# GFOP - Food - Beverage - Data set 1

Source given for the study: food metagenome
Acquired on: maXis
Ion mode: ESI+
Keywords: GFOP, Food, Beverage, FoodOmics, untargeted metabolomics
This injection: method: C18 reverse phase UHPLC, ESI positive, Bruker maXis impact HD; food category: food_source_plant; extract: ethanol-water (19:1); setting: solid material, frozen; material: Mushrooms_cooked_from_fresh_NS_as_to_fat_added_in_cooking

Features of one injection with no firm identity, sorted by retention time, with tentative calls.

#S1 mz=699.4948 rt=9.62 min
(81.0700,24) | (95.0863,42) C7H11+ | (109.1009,56) C8H13+ | (119.0870,26) | (121.1024,49) C9H13+ | (123.1185,24) | (135.1176,59) C10H15+ | (137.1333,26) | (155.0094,35) | (183.0433,95) C5H12O5P+ | (239.2351,59) | (240.2412,32) | (243.2123,30) | (261.2225,82) C18H29O+ | (265.2547,26) | (313.2763,98) C19H37O3+ | (317.2501,38) | (335.2567,76) | (336.2610,24) | (384.3259,237) | (385.3318,44) | (401.3493,91) | (573.4890,999) C37H65O4+ | (574.4905,390) | (575.5001,106) | (576.4999,28) | (577.5220,27) | (598.4889,27) | (599.5082,72) C39H67O4+ (loss of H5O4P) | (600.5070,32) | (601.5227,65) C39H69O4+ (loss of H3PO4) | (602.5191,36) | (603.5352,79) C39H71O4+ (loss of HO4P) | (604.5395,63) | (665.5985,55) | (666.5948,25)
Assignment: Tentatively CCC=CCC=CCC=CCCCCCCCC(=O)OC(COC(=O)CCCCCCCCCCCCCCC)COP(=O)(O)OCC or a related isomer (C39H71O8P, [M+H]+).

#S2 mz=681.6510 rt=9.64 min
(100.1128,75) C6H14N+ | (117.1399,22) | (364.3592,186) C24H46NO+ | (365.3625,38) | (381.3844,999) C24H49N2O+ | (382.3882,240) | (383.3882,47) | (645.6294,666) C42H81N2O2+ (loss of 2 H2O) | (646.6328,309) | (647.6419,69) | (663.6369,64)
Assignment: Tentatively CCCCCCC(O)CCCCCCCCCCC(=O)NCCCCCCNC(=O)CCCCCCCCCCC(O)CCCCCC or a related isomer (C42H84N2O4, [M+H]+). Likely class: Fatty Acyls.
Structure candidates for C42H84N2O4 [M+H]+, most likely first: CCCCCCC(O)CCCCCCCCCCC(=O)NCCCCCCNC(=O)CCCCCCCCCCC(O)CCCCCC 0.51; CCCCCCCCC(O)CCCCCCCCC(=O)NCCCCCCNC(=O)CCCCCCCCC(O)CCCCCCCC 0.04; something else 0.45

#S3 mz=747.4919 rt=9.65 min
(109.1021,64) C8H13+ | (121.1016,56) C9H13+ | (148.9980,910) C2H7NaO4P+ | (184.0761,52) | (195.0047,125) C3H9NaO6P+ | (245.2268,52) C18H29+ | (263.2368,80) | (265.2571,72) | (465.2373,45) C23H39NaO6P+ | (467.2507,131) | (485.2660,67) | (575.4991,133) | (576.4980,52) | (599.5022,286) C37H68NaO4+ | (600.5123,75) | (601.5104,108) | (603.5339,498) | (604.5396,254) | (605.5330,60) | (619.4661,63) | (621.4861,768) | (622.4899,288) | (623.4957,108) | (744.4644,104) | (745.4836,82) | (747.4940,999) C41H73NaO8P+ precursor
Assignment: C41H73NaO8P+; most likely C41H73O8P as [M+Na]+. No structure assigned. Likely class: Glycerophospholipids.
Structure candidates for C41H73O8P [M+Na]+, most likely first: CCCCCC=CCC=CCCCCCCCC(=O)OCC(COP(=O)(O)OCC)OC(=O)CCCCCCCC=CCC=CCCCCC 0.30; CCCC=CCC=CCCCCCCCC(=O)OCC(COP(=O)(O)OCC)OC(=O)CCCCCCCCCC=CCC=CCCCCC 0.12; CCC=CCC=CCC=CCC=CCCC(=O)OC(COC(=O)CCCCCCCCCCCCCCCCCCC)COP(=O)(O)OCC 0.05; CCCCC=CCC=CCCCCCCCC(=O)OCC(COP(=O)(O)OCC)OC(=O)CCCCCCCC=CCC=CCCCCCC 0.04; something else 0.49

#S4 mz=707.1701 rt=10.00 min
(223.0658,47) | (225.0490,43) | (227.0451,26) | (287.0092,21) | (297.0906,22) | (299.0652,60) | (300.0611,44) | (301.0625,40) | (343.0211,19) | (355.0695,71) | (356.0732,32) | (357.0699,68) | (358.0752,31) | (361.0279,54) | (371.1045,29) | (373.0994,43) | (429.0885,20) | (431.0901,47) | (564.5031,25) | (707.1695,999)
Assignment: Likely siloxane background ion. This scan alone may not settle the call.

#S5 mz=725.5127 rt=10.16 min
(81.0713,56) | (93.0708,34) | (95.0877,56) | (107.0878,31) | (109.1005,35) | (121.1010,33) | (123.1166,53) C9H15+ | (133.0999,62) | (135.1174,30) | (137.1337,32) | (147.1163,49) | (148.9979,150) | (149.1338,39) | (183.0433,108) C5H12O5P+ | (245.2260,38) | (261.2220,32) | (263.2361,135) | (272.2600,56) | (276.2690,258) | (277.2681,35) | (294.2779,47) | (337.2766,167) C21H37O3+ | (339.2819,40) | (368.3195,52) | (530.4941,52) | (548.5034,32) | (574.4911,45) | (596.4709,86) | (597.4788,88) | (598.4977,31) | (599.5040,999) C39H67O4+ | (600.5073,430) | (601.5112,110) | (603.5462,30) | (722.4840,135) | (723.4865,64)
Assignment: Tentatively CCCCCC=CCC=CCCCCCCCC(=O)OCC(COP(=O)(O)OCC)OC(=O)CCCCCCCC=CCC=CCCCCC or a related isomer (C41H73O8P, [M+H]+). Likely class: Glycerophospholipids. This scan alone may not settle the call.
Structure candidates for C41H73O8P [M+H]+, most likely first: CCCCCC=CCC=CCCCCCCCC(=O)OCC(COP(=O)(O)OCC)OC(=O)CCCCCCCC=CCC=CCCCCC 0.55; CCC=CCC=CCC=CCCCCCCCCCC(=O)OC(COC(=O)CCCCCCCC=CCCCCCC)COP(=O)(O)OCC 0.14; something else 0.31

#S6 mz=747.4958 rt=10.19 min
(95.0867,57) C7H11+ | (123.1172,40) | (137.1350,46) | (148.9983,999) C2H7NaO4P+ | (149.1342,35) | (150.0037,54) | (161.1326,32) | (167.0085,44) C2H9NaO5P+ | (177.1622,32) | (195.0039,64) C3H9NaO6P+ | (245.2262,41) | (263.2375,85) C18H31O+ | (265.2515,34) | (306.2777,32) | (313.2742,32) | (337.2757,34) | (467.2496,153) | (485.2728,43) | (561.4941,38) | (575.5028,316) C35H68NaO4+ | (576.5048,153) | (577.5208,55) | (599.5059,359) | (600.5087,137) | (601.5078,54) | (603.5360,420) | (604.5380,181) | (605.5430,83) | (619.4751,83) | (621.4863,678) | (622.4916,331) | (623.4955,71) | (639.4967,37) | (744.4688,53) | (745.4722,89) | (747.4944,768) C41H73NaO8P+ precursor
Assignment: C41H73NaO8P+; most likely C41H73O8P as [M+Na]+. No structure assigned. Likely class: Glycerophospholipids.
Structure candidates for C41H73O8P [M+Na]+, most likely first: CCCCCC=CCC=CCCCCCCCC(=O)OCC(COP(=O)(O)OCC)OC(=O)CCCCCCCC=CCC=CCCCCC 0.30; CCCC=CCC=CCCCCCCCC(=O)OCC(COP(=O)(O)OCC)OC(=O)CCCCCCCCCC=CCC=CCCCCC 0.12; CCC=CCC=CCC=CCC=CCCC(=O)OC(COC(=O)CCCCCCCCCCCCCCCCCCC)COP(=O)(O)OCC 0.05; CCCCC=CCC=CCCCCCCCC(=O)OCC(COP(=O)(O)OCC)OC(=O)CCCCCCCC=CCC=CCCCCCC 0.04; something else 0.49

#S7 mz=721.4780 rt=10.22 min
(81.0717,80) | (95.0847,81) | (120.9646,62) | (121.1023,54) C9H13+ | (133.1035,64) | (135.1175,48) C10H15+ | (148.9978,905) C2H7NaO4P+ | (163.1482,45) C12H19+ | (167.0045,55) | (183.0414,116) | (263.2333,79) | (337.2731,79) C19H38NaO3+ | (339.2892,46) | (443.2545,77) C21H41NaO6P+ | (465.2390,85) C23H39NaO6P+ | (549.4927,55) C35H65O4+ | (573.4846,278) | (574.4926,198) | (577.5164,215) | (578.5220,79) | (579.5221,46) | (595.4705,759) | (596.4725,304) | (597.4820,219) | (598.4844,64) | (599.5021,999) C37H68NaO4+ | (600.5113,215) | (601.5110,47) | (603.5438,86) | (613.4824,49) | (614.4854,50) | (621.4961,69) | (623.5108,52) | (625.5152,73) | (719.4659,52) | (721.4785,860) C39H71NaO8P+ precursor
Assignment: [M+Na]+ of C39H71O8P; probably CCC=CCC=CCC=CCCCCCCCC(=O)OC(COC(=O)CCCCCCCCCCCCCCC)COP(=O)(O)OCC or a near isomer. Likely class: Glycerophospholipids.
Structure candidates for C39H71O8P [M+Na]+, most likely first: CCC=CCC=CCC=CCCCCCCCC(=O)OC(COC(=O)CCCCCCCCCCCCCCC)COP(=O)(O)OCC 0.31; CCCC=CCC=CCCCCCCCC(=O)OC(COC(=O)CCCCCCCC=CCCCCCCCC)COP(=O)(O)OCC 0.04; CCC=CCC=CCC=CCCCCCCCCCC(=O)OC(COC(=O)CCCCCCCCCCCCC)COP(=O)(O)OCC 0.03; something else 0.62

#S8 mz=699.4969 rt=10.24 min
(95.0855,62) C7H11+ | (107.0872,45) | (109.1017,41) C8H13+ | (119.0854,37) | (121.1000,27) | (123.1187,30) | (133.1020,36) | (135.1161,66) | (145.1041,29) | (147.1195,37) | (149.1326,34) | (155.0112,48) C3H8O5P+ | (173.1312,39) | (183.0432,136) C5H12O5P+ | (201.0547,31) | (239.2416,35) | (261.2251,49) | (263.2423,33) | (265.2530,33) | (313.2758,176) C19H37O3+ | (317.2452,51) | (335.2627,50) | (336.2604,52) | (573.4883,999) C37H65O4+ | (574.4935,521) | (575.4985,187) | (576.5054,48) | (577.5123,49) | (598.4949,39) | (599.5052,130) C39H67O4+ (loss of H5O4P) | (600.5071,41) | (601.5168,62) | (602.5251,52) | (603.5346,107) C39H71O4+ (loss of HO4P) | (604.5283,30) | (696.4709,34)
Assignment: Tentatively CCC=CCC=CCC=CCCCCCCCC(=O)OC(COC(=O)CCCCCCCCCCCCCCC)COP(=O)(O)OCC or a related isomer (C39H71O8P, [M+H]+). Likely class: Glycerophospholipids.
Structure candidates for C39H71O8P [M+H]+, most likely first: CCC=CCC=CCC=CCCCCCCCC(=O)OC(COC(=O)CCCCCCCCCCCCCCC)COP(=O)(O)OCC 0.66; CCC=CCC=CCC=CCCCCCCCC(=O)OCC(COP(=O)(O)OCC)OC(=O)CCCCCCCCCCCCCCC (in silico) 0.04; something else 0.30

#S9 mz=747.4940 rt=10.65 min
(95.0865,35) | (148.9982,999) C2H7NaO4P+ | (167.0085,103) C2H9NaO5P+ | (189.1632,38) | (263.2413,42) | (467.2543,115) C23H41NaO6P+ | (468.2632,41) | (485.2600,36) | (561.4910,130) C36H65O4+ | (562.4952,34) | (575.5088,68) C37H67O4+ | (576.5108,58) | (597.4863,63) | (598.4958,43) | (599.5071,261) C39H67O4+ | (600.5082,104) | (601.5020,55) | (603.5361,71) | (604.5381,71) | (619.4752,139) | (620.4715,99) | (621.4869,550) | (622.4888,253) | (623.4938,45) | (639.4983,36) | (744.4456,77) | (745.4756,288) | (747.4927,587) C41H73NaO8P+ precursor
Assignment: Tentatively CCCCCC=CCC=CCCCCCCCC(=O)OCC(COP(=O)(O)OCC)OC(=O)CCCCCCCC=CCC=CCCCCC or a related isomer (C41H73O8P, [M+Na]+). Likely class: Glycerophospholipids.
Structure candidates for C41H73O8P [M+Na]+, most likely first: CCCCCC=CCC=CCCCCCCCC(=O)OCC(COP(=O)(O)OCC)OC(=O)CCCCCCCC=CCC=CCCCCC 0.50; CCCC=CCC=CCCCCCCCC(=O)OCC(COP(=O)(O)OCC)OC(=O)CCCCCCCCCC=CCC=CCCCCC 0.07; CCCCC=CCC=CCCCCCCCC(=O)OCC(COP(=O)(O)OCC)OC(=O)CCCCCCCC=CCC=CCCCCCC 0.03; something else 0.40

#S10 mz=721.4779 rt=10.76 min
(81.0719,53) | (95.0876,73) | (109.1000,65) | (121.1011,143) C9H13+ | (135.1161,59) | (148.9979,999) C2H7NaO4P+ | (161.1353,72) | (167.0106,77) | (189.1623,61) | (261.2197,69) C16H30NaO+ | (263.2348,110) C16H32NaO+ | (335.2593,100) C21H35O3+ | (337.2757,82) C21H37O3+ | (338.2816,53) | (465.2362,109) | (573.4891,314) | (574.4838,131) | (575.5091,52) | (595.4698,395) | (596.4691,251) | (597.4869,568) C37H66NaO4+ | (598.4882,161) | (599.5025,699) C37H68NaO4+ | (600.5068,124) | (603.5361,107) | (623.4997,84) | (625.5203,79) C39H70NaO4+ (loss of HO4P) | (719.4514,77) | (719.4940,75) | (721.4771,563) C39H71NaO8P+ precursor
Assignment: [M+Na]+ of C39H71O8P; probably CCC=CCC=CCC=CCCCCCCCC(=O)OC(COC(=O)CCCCCCCCCCCCCCC)COP(=O)(O)OCC or a near isomer. Likely class: Glycerophospholipids.
Structure candidates for C39H71O8P [M+Na]+, most likely first: CCC=CCC=CCC=CCCCCCCCC(=O)OC(COC(=O)CCCCCCCCCCCCCCC)COP(=O)(O)OCC 0.31; CCCC=CCC=CCCCCCCCC(=O)OC(COC(=O)CCCCCCCC=CCCCCCCCC)COP(=O)(O)OCC 0.04; CCC=CCC=CCC=CCCCCCCCCCC(=O)OC(COC(=O)CCCCCCCCCCCCC)COP(=O)(O)OCC 0.03; something else 0.62

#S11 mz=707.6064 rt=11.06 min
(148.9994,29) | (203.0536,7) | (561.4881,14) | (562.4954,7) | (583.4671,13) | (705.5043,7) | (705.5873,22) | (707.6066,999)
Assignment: Best ion formula, uncertain: C44H84ClN2S+. This scan alone may not settle the call.

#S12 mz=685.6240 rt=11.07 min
(105.0709,100) C8H9+ | (131.0857,39) | (355.3012,68) C25H39O+ | (367.3023,26) | (384.3265,656) C26H42NO+ | (385.3310,172) | (386.3430,999) C26H44NO+ | (387.3447,310) | (388.3546,46) | (401.3528,238) C26H45N2O+ | (402.3564,84) | (403.3699,210) C26H47N2O+ | (404.3724,32) | (561.4906,79) | (562.4858,21) | (667.6133,226) C44H79N2O2+ (loss of H2O) | (668.6155,72) | (683.4648,24)
Assignment: Best ion formula, uncertain: C44H81N2O3+.
Structure candidates for C44H80N2O3 [M+H]+, most likely first: CCCCCCCCCCCCCCCCCC(=O)NCc1cccc(CNC(=O)CCCCCCCCCCC(O)CCCCCC)c1 0.26; something else 0.74

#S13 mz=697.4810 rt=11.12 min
(95.0865,61) C7H11+ | (111.1189,65) | (123.1178,59) C9H15+ | (127.0163,79) | (148.9985,527) C2H7NaO4P+ | (183.0422,198) | (190.9038,133) | (237.2206,54) C14H30NaO+ | (239.2462,65) | (263.2415,83) | (311.2934,105) | (313.2724,97) | (335.2639,55) | (337.2766,62) C21H37O3+ | (441.2458,49) | (549.4874,169) | (550.4932,114) | (571.4695,256) C35H64NaO4+ | (572.4794,153) | (573.4902,498) C35H66NaO4+ | (574.4909,95) | (575.5025,999) C35H68NaO4+ | (576.5101,188) | (597.4847,88) | (599.4974,82) | (603.5351,71) | (695.4546,111) | (697.4740,352) C37H71NaO8P+ precursor
Assignment: C37H71NaO8P+; most likely C37H71O8P as [M+Na]+. No structure assigned. Likely class: Glycerophospholipids.
Structure candidates for C37H71O8P [M+Na]+, most likely first: CCCCCCC=CCCCCCCCC(=O)OC(COC(=O)CCCCCCCCCCCCCCC)COP(=O)(O)OCC 0.30; CCCCCCCCC=CCCCCCCCC(=O)OC(COC(=O)CCCCCCCCCCCCC)COP(=O)(O)OCC 0.05; CCCCC=CCCCCCCCC(=O)OC(COC(=O)CCCCCCCCCCCCCCCCC)COP(=O)(O)OCC 0.03; something else 0.62

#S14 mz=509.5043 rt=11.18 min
(225.2358,64) | (226.2166,252) C14H28NO+ | (227.2227,43) | (253.2667,71) | (254.2488,999) C16H32NO+ | (255.2536,184) | (256.2637,75) C16H34NO+ | (271.2748,138) C16H35N2O+ | (272.2782,52) | (281.2966,131) C18H37N2+ | (282.2808,945) C18H36NO+ | (283.2841,149) | (299.3042,123) | (300.3073,60) | (309.3262,60) C20H41N2+ | (310.3112,286) C20H40NO+ | (327.3321,64) | (509.5063,43) C32H65N2O2+ precursor
Assignment: Tentatively N-[2-(tetradecanoylamino)ethyl]hexadecanamide, CCCCCCCCCCCCCCCC(=O)NCCNC(=O)CCCCCCCCCCCCC or a related isomer (C32H64N2O2, [M+H]+). Likely class: Fatty Acyls.
Structure candidates for C32H64N2O2 [M+H]+, most likely first: N-[2-(tetradecanoylamino)ethyl]hexadecanamide, CCCCCCCCCCCCCCCC(=O)NCCNC(=O)CCCCCCCCCCCCC 0.50; something else 0.50

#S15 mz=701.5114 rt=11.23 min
(81.0714,30) | (95.0867,66) C7H11+ | (97.1016,21) | (109.1015,25) | (121.1016,22) | (123.1159,48) | (148.9971,29) | (155.0097,38) | (183.0427,103) C5H12O5P+ | (239.2370,61) C16H31O+ | (245.2258,34) | (263.2386,68) C18H31O+ | (264.2400,22) | (313.2747,94) C19H37O3+ | (314.2760,24) | (337.2771,60) | (338.2826,21) | (339.2897,25) | (573.4858,74) | (574.4879,25) | (575.5034,999) C37H67O4+ | (576.5056,424) | (577.5131,99) | (603.5437,31) | (698.4796,38)
Assignment: Tentatively 1-palmitoyl-2-linoleoyl-glycero-3-phosphoethanol, CCCCCC=CCC=CCCCCCCCC(=O)OC(COC(=O)CCCCCCCCCCCCCCC)COP(=O)(O)OCC or a related isomer (C39H73O8P, [M+H]+). Likely class: Glycerophospholipids.
Structure candidates for C39H73O8P [M+H]+, most likely first: 1-palmitoyl-2-linoleoyl-glycero-3-phosphoethanol, CCCCCC=CCC=CCCCCCCCC(=O)OC(COC(=O)CCCCCCCCCCCCCCC)COP(=O)(O)OCC 0.55; CCCCCC=CCC=CCCCCCCCC(=O)OCC(COP(=O)(O)OCC)OC(=O)CCCCCCCCCCCCCCC 0.13; CCCCCC=CCC=CCCCCCCCC(=O)OC(COC(=O)C(C)CCCCCCCCCCCCC)COP(=O)(O)OCC 0.03; something else 0.29

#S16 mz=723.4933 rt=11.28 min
(81.0706,26) | (95.0863,21) | (109.1027,38) | (121.1026,26) | (123.1177,22) | (148.9981,999) C2H7NaO4P+ | (167.0086,73) C2H9NaO5P+ | (263.2366,41) C16H32NaO+ | (443.2520,35) | (461.2637,29) | (467.2541,122) C23H41NaO6P+ | (468.2545,31) | (573.4843,24) | (575.5039,322) | (576.5087,129) | (577.5092,39) | (595.4755,28) | (597.4857,531) | (598.4874,232) | (599.4991,106) | (600.5027,32) | (601.5267,27) | (615.4983,44) | (616.4989,26) | (685.4410,21) | (721.4764,54) | (723.4930,735) C39H73NaO8P+ precursor
Assignment: Tentatively CCCCCC=CCC=CCCCCCCCC(=O)OCC(COP(=O)(O)OCC)OC(=O)CCCCCCCCCCCCCCC or a related isomer (C39H73O8P, [M+Na]+). Likely class: Glycerophospholipids.
Structure candidates for C39H73O8P [M+Na]+, most likely first: 1-palmitoyl-2-linoleoyl-glycero-3-phosphoethanol, CCCCCC=CCC=CCCCCCCCC(=O)OC(COC(=O)CCCCCCCCCCCCCCC)COP(=O)(O)OCC 0.30; CCCCCC=CCC=CCCCCCCCC(=O)OCC(COP(=O)(O)OCC)OC(=O)CCCCCCCCCCCCCCC 0.20; CCCCCC=CCC=CCCCCCCCC(=O)OC(COC(=O)C(C)CCCCCCCCCCCCC)COP(=O)(O)OCC 0.04; something else 0.46
